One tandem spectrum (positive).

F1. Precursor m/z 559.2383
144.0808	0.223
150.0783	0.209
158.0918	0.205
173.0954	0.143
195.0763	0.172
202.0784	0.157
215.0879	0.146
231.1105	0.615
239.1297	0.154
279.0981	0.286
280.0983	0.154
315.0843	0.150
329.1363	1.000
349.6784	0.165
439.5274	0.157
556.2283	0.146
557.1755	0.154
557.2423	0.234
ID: Low-mass fragments fit 158.0918 C6H12N3O2+, 144.0808 C10H10N+. Formula: undetermined. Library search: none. It comes off at 2.2 min.
